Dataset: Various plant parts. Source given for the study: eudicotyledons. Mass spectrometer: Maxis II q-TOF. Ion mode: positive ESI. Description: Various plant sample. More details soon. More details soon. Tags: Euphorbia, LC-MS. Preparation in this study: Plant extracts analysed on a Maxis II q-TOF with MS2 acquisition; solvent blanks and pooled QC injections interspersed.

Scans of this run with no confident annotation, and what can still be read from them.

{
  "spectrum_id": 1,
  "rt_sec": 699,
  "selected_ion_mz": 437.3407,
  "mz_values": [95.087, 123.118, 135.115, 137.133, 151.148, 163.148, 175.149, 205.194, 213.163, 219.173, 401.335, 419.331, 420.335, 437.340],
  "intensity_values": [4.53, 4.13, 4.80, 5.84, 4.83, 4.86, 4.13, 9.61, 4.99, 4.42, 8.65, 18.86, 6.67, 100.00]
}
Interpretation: Ion formula probably C30H45O2+. Estimated probability 0.57.
Assigned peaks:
95.087 = C7H11+
137.133 = C10H17+
151.148 = C11H19+
175.149 = C13H19+
205.194 = C15H25+
213.163 = C16H21+
219.173 = C15H23O+
419.331 = C30H43O+ (H2O lost)
437.340 = C30H45O2+ precursor

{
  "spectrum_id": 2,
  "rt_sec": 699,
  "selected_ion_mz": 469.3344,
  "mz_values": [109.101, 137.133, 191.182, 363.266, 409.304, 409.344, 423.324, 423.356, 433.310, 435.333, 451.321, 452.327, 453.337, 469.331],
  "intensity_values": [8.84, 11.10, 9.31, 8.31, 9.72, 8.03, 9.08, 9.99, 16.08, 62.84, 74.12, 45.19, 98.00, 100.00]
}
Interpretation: Ion formula probably C30H45O4+.

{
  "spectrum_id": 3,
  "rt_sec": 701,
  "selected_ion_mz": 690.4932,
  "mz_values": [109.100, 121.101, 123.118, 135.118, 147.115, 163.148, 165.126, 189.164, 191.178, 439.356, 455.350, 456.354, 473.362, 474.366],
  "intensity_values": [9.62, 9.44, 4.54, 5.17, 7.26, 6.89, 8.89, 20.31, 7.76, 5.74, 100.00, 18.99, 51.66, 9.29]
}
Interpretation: Ion formula probably C40H68NO8+. Estimated probability 0.72.
Assigned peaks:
109.100 = C8H13+
147.115 = C11H15+
165.126 = C11H17O+
439.356 = C30H47O2+
455.350 = C30H47O3+
473.362 = C30H49O4+

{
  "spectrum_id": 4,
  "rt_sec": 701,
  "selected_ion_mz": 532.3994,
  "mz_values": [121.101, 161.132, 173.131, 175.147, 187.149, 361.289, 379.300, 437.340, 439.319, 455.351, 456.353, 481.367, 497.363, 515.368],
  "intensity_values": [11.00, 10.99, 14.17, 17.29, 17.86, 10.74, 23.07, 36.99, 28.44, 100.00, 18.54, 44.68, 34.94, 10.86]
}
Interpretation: Likely formula C32H50O5 ([M+NH4]+, ion C32H54NO5+). Estimated probability 0.89.
Assigned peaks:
173.131 = C13H17+
175.147 = C13H19+
187.149 = C14H19+
437.340 = C30H45O2+ (C2H9NO3 lost)
439.319 = C29H43O3+ (C3H11NO2 lost)
455.351 = C30H47O3+ (C2H7NO2 lost)
497.363 = C32H49O4+ (H2O + NH3 lost)
515.368 = C32H51O5+ (NH3 lost)

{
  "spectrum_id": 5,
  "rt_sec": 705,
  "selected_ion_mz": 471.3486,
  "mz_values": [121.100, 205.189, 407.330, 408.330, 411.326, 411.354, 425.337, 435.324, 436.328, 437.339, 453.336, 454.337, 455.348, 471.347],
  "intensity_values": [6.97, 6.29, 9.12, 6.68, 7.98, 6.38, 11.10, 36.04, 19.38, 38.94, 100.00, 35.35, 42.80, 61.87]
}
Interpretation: Likely formula C30H46O4 ([M+H]+, ion C30H47O4+). Estimated probability 0.76.
Assigned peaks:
407.330 = C29H43O+ (CH2O2 + H2O lost)
411.326 = C28H43O2+ (C2H4O2 lost)
425.337 = C29H45O2+ (CH2O2 lost)
435.324 = C30H43O2+ (2 H2O lost)
453.336 = C30H45O3+ (H2O lost)
471.347 = C30H47O4+ precursor

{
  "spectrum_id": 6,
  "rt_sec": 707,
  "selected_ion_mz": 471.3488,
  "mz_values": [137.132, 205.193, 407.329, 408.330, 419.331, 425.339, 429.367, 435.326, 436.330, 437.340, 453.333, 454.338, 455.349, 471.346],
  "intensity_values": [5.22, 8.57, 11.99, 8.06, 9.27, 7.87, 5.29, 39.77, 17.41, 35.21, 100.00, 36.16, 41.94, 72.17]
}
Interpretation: Likely formula C30H46O4 ([M+H]+, ion C30H47O4+). Estimated probability 0.76.
Assigned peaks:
137.132 = C10H17+
205.193 = C15H25+
407.329 = C29H43O+ (CH2O2 + H2O lost)
425.339 = C29H45O2+ (CH2O2 lost)
435.326 = C30H43O2+ (2 H2O lost)
453.333 = C30H45O3+ (H2O lost)
471.346 = C30H47O4+ precursor

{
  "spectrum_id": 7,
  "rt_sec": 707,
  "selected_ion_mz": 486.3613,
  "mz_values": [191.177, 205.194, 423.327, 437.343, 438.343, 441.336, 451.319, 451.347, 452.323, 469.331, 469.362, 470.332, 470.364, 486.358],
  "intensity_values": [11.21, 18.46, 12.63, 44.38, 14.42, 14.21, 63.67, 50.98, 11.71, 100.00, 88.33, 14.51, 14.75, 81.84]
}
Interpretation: Composition C30H48NO4+; not identified further. This scan alone may not settle the call. Estimated probability 0.98.
Assigned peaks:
205.194 = C15H25+
423.327 = C29H43O2+ (CH5NO2 lost)
441.336 = C29H45O3+ (CH3NO lost)
451.319 = C30H43O3+ (H2O + NH3 lost)
469.331 = C30H45O4+ (NH3 lost)
486.358 = C30H48NO4+ precursor

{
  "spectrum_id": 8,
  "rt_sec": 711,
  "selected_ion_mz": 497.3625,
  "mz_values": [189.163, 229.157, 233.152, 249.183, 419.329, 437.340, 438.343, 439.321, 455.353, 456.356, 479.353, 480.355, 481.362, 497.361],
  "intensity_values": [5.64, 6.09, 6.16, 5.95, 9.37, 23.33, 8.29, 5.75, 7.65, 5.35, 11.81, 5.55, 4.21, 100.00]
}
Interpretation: Ion formula probably C32H49O4+. Estimated probability 0.78.
Assigned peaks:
229.157 = C16H21O+
233.152 = C15H21O2+
249.183 = C16H25O2+
419.329 = C30H43O+ (C2H6O3 lost)
437.340 = C30H45O2+ (C2H4O2 lost)
439.321 = C29H43O3+ (C3H6O lost)
455.353 = C30H47O3+ (C2H2O lost)
479.353 = C32H47O3+ (H2O lost)
497.361 = C32H49O4+ precursor

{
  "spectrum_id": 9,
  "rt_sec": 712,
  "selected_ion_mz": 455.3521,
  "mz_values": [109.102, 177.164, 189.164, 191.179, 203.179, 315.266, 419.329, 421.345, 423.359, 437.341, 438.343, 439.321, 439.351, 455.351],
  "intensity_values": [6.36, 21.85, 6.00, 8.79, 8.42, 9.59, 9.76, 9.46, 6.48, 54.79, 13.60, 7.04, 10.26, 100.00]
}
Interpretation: Likely formula C30H46O3 ([M+H]+, ion C30H47O3+). Estimated probability 0.78.
Assigned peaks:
109.102 = C8H13+
177.164 = C13H21+
315.266 = C22H35O+ (C8H12O2 lost)
419.329 = C30H43O+ (2 H2O lost)
437.341 = C30H45O2+ (H2O lost)
439.321 = C29H43O3+ (CH4 lost)
455.351 = C30H47O3+ precursor

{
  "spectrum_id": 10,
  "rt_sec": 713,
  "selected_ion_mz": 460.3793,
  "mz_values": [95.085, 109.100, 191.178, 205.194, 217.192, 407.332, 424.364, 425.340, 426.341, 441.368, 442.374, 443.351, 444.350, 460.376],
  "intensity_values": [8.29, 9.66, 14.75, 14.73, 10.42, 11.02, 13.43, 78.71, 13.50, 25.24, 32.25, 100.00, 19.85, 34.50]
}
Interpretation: Likely formula C29H46O3 ([M+NH4]+, ion C29H50NO3+). This scan alone may not settle the call. Estimated probability 0.88.
Assigned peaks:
95.085 = C7H11+
109.100 = C8H13+
205.194 = C15H25+
217.192 = C16H25+
407.332 = C29H43O+ (2 H2O + NH3 lost)
425.340 = C29H45O2+ (H2O + NH3 lost)
443.351 = C29H47O3+ (NH3 lost)
444.350 = C28H46NO3+ (CH4 lost)
460.376 = C29H50NO3+ precursor

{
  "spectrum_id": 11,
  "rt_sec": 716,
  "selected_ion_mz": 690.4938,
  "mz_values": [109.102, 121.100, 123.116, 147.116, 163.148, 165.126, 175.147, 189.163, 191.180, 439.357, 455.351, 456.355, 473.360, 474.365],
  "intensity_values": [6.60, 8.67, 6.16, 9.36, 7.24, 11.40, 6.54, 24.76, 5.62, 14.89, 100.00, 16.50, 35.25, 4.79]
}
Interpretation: Ion formula probably C40H68NO8+. Estimated probability 0.72.
Assigned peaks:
109.102 = C8H13+
147.116 = C11H15+
165.126 = C11H17O+
175.147 = C13H19+
439.357 = C30H47O2+
455.351 = C30H47O3+
473.360 = C30H49O4+

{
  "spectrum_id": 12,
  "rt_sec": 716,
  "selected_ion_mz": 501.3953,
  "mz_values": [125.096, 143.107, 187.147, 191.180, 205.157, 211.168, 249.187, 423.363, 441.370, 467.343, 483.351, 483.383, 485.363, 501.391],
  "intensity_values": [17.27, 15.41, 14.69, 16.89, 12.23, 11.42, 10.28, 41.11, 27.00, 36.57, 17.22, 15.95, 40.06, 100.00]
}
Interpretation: Ion formula probably C32H53O4+. Estimated probability 0.59.
Assigned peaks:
125.096 = C8H13O+
143.107 = C8H15O2+
187.147 = C14H19+
205.157 = C14H21O+
211.168 = C13H23O2+
249.187 = C16H25O2+
423.363 = C30H47O+ (C2H6O3 lost)
441.370 = C30H49O2+ (C2H4O2 lost)
483.383 = C32H51O3+ (H2O lost)
485.363 = C31H49O4+ (CH4 lost)
501.391 = C32H53O4+ precursor

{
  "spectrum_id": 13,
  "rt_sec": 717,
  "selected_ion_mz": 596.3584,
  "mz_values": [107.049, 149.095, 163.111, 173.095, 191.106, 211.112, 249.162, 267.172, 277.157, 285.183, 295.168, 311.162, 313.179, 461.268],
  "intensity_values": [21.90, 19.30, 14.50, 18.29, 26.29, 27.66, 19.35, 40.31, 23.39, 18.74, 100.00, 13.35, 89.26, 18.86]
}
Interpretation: Ion formula probably C35H50NO7+. Estimated probability 0.75.
Assigned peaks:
107.049 = C7H7O+
149.095 = C10H13O+
163.111 = C11H15O+
173.095 = C12H13O+
191.106 = C12H15O2+
211.112 = C15H15O+
249.162 = C19H21+
267.172 = C19H23O+
277.157 = C20H21O+
285.183 = C19H25O2+
295.168 = C20H23O2+
311.162 = C20H23O3+
313.179 = C20H25O3+
461.268 = C30H37O4+ (C5H13NO3 lost)

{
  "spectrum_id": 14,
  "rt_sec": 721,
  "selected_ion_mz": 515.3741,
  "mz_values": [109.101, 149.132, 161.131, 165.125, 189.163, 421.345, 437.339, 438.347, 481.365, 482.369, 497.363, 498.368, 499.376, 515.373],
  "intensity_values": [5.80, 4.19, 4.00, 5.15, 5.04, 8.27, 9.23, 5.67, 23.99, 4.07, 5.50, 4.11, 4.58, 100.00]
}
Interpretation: Composition C32H51O5+; not identified further. Estimated probability 0.95.
Assigned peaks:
109.101 = C8H13+
165.125 = C11H17O+
421.345 = C30H45O+ (C2H6O4 lost)
437.339 = C30H45O2+ (C2H6O3 lost)
497.363 = C32H49O4+ (H2O lost)
515.373 = C32H51O5+ precursor

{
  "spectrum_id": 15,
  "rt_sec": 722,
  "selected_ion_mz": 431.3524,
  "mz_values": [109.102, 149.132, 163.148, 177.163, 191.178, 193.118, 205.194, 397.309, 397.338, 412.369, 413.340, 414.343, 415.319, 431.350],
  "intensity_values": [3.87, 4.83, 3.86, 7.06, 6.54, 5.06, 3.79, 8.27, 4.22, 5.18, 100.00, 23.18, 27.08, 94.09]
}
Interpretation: Likely formula C28H46O3 ([M+H]+, ion C28H47O3+). Estimated probability 0.85.
Assigned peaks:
177.163 = C13H21+
397.309 = C27H41O2+ (CH6O lost)
413.340 = C28H45O2+ (H2O lost)
415.319 = C27H43O3+ (CH4 lost)
431.350 = C28H47O3+ precursor

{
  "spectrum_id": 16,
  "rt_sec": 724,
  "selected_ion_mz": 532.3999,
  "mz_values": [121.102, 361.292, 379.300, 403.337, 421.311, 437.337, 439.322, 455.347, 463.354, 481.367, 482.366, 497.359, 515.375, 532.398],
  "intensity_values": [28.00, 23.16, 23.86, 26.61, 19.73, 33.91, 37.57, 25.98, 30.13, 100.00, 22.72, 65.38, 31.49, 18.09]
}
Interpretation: Composition C32H54NO5+; not identified further. Estimated probability 0.91.
Assigned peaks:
361.292 = C20H41O5+ (C12H13N lost)
421.311 = C29H41O2+ (C3H13NO3 lost)
437.337 = C30H45O2+ (C2H9NO3 lost)
439.322 = C29H43O3+ (C3H11NO2 lost)
455.347 = C30H47O3+ (C2H7NO2 lost)
482.366 = C31H48NO3+ (CH6O2 lost)
497.359 = C32H49O4+ (H2O + NH3 lost)
515.375 = C32H51O5+ (NH3 lost)
532.398 = C32H54NO5+ precursor

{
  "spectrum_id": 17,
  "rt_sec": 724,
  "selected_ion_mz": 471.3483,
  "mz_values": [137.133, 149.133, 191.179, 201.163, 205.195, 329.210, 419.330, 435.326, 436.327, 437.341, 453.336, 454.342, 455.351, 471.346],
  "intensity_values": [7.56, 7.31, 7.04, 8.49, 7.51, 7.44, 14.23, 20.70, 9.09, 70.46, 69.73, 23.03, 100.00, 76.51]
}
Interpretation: Likely formula C30H46O4 ([M+H]+, ion C30H47O4+).

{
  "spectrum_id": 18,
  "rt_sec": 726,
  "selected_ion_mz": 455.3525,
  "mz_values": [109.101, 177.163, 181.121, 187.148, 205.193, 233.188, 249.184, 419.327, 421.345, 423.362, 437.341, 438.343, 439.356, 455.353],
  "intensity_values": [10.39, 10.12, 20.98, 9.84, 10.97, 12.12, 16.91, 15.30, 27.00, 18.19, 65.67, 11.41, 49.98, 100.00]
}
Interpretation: Likely formula C30H46O3 ([M+H]+, ion C30H47O3+). Estimated probability 0.78.
Assigned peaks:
109.101 = C8H13+
177.163 = C13H21+
181.121 = C11H17O2+
187.148 = C14H19+
205.193 = C15H25+
233.188 = C16H25O+
249.184 = C16H25O2+
419.327 = C30H43O+ (2 H2O lost)
437.341 = C30H45O2+ (H2O lost)
455.353 = C30H47O3+ precursor

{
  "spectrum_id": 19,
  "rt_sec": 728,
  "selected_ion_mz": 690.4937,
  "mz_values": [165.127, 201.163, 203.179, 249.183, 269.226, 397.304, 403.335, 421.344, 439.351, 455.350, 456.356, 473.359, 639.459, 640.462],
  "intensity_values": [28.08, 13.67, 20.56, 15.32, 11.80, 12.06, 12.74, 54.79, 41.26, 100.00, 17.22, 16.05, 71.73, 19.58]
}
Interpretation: Ion formula probably C40H68NO8+. This scan alone may not settle the call. Estimated probability 0.71.
Assigned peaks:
165.127 = C11H17O+
201.163 = C15H21+
249.183 = C16H25O2+
269.226 = C20H29+
421.344 = C30H45O+
439.351 = C30H47O2+
455.350 = C30H47O3+
473.359 = C30H49O4+

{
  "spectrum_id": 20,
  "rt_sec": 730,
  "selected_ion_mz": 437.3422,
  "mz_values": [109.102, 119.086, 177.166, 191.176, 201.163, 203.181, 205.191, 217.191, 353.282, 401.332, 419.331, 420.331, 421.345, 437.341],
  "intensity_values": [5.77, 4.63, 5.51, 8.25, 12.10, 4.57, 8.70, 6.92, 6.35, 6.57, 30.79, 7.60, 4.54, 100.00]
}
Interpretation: Ion formula probably C30H45O2+. Estimated probability 0.80.
Assigned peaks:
109.102 = C8H13+
119.086 = C9H11+
201.163 = C15H21+
353.282 = C25H37O+ (C5H8O lost)
419.331 = C30H43O+ (H2O lost)
437.341 = C30H45O2+ precursor

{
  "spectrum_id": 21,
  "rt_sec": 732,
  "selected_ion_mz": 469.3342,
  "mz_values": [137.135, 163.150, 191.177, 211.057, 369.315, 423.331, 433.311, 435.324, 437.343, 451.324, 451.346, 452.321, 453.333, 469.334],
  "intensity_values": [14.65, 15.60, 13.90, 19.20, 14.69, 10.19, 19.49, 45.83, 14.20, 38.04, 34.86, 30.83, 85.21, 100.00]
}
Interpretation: Ion formula probably C30H45O4+.

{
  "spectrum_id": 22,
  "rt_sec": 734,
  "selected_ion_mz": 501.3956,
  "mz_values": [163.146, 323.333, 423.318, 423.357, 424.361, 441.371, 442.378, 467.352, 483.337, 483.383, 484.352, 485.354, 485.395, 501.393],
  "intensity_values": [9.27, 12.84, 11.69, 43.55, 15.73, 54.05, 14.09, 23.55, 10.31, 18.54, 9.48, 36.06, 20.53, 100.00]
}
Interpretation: Ion formula probably C32H53O4+. Estimated probability 0.57.
Assigned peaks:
323.333 = C22H43O+ (C10H10O3 lost)
423.357 = C30H47O+ (C2H6O3 lost)
441.371 = C30H49O2+ (C2H4O2 lost)
467.352 = C31H47O3+ (CH6O lost)
483.383 = C32H51O3+ (H2O lost)
501.393 = C32H53O4+ precursor

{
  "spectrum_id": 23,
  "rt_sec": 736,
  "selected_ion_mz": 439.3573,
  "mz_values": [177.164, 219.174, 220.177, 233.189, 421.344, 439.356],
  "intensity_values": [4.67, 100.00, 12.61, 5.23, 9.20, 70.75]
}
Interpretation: Likely formula C30H46O2 ([M+H]+, ion C30H47O2+). Estimated probability 0.73.
Assigned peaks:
177.164 = C13H21+
219.174 = C15H23O+
233.189 = C16H25O+
421.344 = C30H45O+ (H2O lost)
439.356 = C30H47O2+ precursor

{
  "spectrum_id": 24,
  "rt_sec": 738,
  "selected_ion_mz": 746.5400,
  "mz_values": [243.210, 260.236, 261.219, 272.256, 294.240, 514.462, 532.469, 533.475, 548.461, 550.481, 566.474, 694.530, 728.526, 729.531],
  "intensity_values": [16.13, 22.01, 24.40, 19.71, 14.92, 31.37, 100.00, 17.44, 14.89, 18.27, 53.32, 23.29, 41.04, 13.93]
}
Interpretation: Likely formula C40H75NO11 ([M+H]+, ion C40H76NO11+). Estimated probability 0.86.
Assigned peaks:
243.210 = C18H27+
260.236 = C18H30N+
261.219 = C18H29O+
272.256 = C16H34NO2+
294.240 = C18H32NO2+
532.469 = C34H62NO3+
548.461 = C34H62NO4+ (C6H14O7 lost)
550.481 = C34H64NO4+ (C6H12O7 lost)
566.474 = C34H64NO5+ (C6H12O6 lost)
728.526 = C40H74NO10+ (H2O lost)

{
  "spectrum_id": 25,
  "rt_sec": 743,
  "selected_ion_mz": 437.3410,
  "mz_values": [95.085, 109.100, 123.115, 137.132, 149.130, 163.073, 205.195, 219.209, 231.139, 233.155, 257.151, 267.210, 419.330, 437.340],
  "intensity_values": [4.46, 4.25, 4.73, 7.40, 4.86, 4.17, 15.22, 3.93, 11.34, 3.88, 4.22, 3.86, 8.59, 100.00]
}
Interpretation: Likely formula C30H44O2 ([M+H]+, ion C30H45O2+). Estimated probability 0.83.
Assigned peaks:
95.085 = C7H11+
109.100 = C8H13+
137.132 = C10H17+
163.073 = C10H11O2+
205.195 = C15H25+
219.209 = C16H27+
231.139 = C15H19O2+
233.155 = C15H21O2+
257.151 = C17H21O2+ (C13H24 lost)
267.210 = C20H27+ (C10H18O2 lost)
419.330 = C30H43O+ (H2O lost)
437.340 = C30H45O2+ precursor

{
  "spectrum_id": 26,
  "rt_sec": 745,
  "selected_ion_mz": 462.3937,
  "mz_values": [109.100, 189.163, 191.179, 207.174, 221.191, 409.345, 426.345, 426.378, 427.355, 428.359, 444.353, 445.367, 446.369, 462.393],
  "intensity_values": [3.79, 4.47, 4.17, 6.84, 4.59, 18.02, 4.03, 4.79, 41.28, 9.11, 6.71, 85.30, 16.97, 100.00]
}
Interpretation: Likely formula C29H48O3 ([M+NH4]+, ion C29H52NO3+). Estimated probability 0.89.
Assigned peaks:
109.100 = C8H13+
207.174 = C14H23O+
221.191 = C15H25O+
409.345 = C29H45O+ (2 H2O + NH3 lost)
427.355 = C29H47O2+ (H2O + NH3 lost)
445.367 = C29H49O3+ (NH3 lost)
462.393 = C29H52NO3+ precursor

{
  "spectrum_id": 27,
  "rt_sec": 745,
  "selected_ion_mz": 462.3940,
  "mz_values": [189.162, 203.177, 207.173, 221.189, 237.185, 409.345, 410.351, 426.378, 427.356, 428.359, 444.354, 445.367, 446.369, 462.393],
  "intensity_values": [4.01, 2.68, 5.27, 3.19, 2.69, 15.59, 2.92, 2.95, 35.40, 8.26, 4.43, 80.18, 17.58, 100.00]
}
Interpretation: Likely formula C29H48O3 ([M+NH4]+, ion C29H52NO3+). Estimated probability 0.89.
Assigned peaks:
207.173 = C14H23O+
409.345 = C29H45O+ (2 H2O + NH3 lost)
427.356 = C29H47O2+ (H2O + NH3 lost)
445.367 = C29H49O3+ (NH3 lost)
462.393 = C29H52NO3+ precursor

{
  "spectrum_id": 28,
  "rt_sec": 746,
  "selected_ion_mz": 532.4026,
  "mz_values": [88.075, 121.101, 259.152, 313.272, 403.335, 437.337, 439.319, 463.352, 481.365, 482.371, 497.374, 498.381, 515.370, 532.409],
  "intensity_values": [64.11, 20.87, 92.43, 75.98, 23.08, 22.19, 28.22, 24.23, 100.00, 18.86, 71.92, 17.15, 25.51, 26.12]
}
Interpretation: Ion formula probably C32H54NO5+. This scan alone may not settle the call. Estimated probability 0.89.
Assigned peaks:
259.152 = C13H23O5+
313.272 = C19H37O3+
403.335 = C30H43+ (C2H11NO5 lost)
437.337 = C30H45O2+ (C2H9NO3 lost)
439.319 = C29H43O3+ (C3H11NO2 lost)
515.370 = C32H51O5+ (NH3 lost)

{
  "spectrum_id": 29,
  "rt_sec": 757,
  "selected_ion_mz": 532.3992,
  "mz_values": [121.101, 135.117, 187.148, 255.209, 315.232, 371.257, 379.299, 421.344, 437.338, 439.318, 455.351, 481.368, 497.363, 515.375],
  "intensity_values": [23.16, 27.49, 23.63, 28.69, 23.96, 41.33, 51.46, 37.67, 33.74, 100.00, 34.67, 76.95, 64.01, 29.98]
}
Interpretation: Likely formula C32H50O5 ([M+NH4]+, ion C32H54NO5+). Estimated probability 0.90.
Assigned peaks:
187.148 = C14H19+
255.209 = C19H27+
315.232 = C21H31O2+
371.257 = C24H35O3+ (C8H19NO2 lost)
421.344 = C30H45O+ (C2H9NO4 lost)
437.338 = C30H45O2+ (C2H9NO3 lost)
439.318 = C29H43O3+ (C3H11NO2 lost)
455.351 = C30H47O3+ (C2H7NO2 lost)
497.363 = C32H49O4+ (H2O + NH3 lost)
515.375 = C32H51O5+ (NH3 lost)
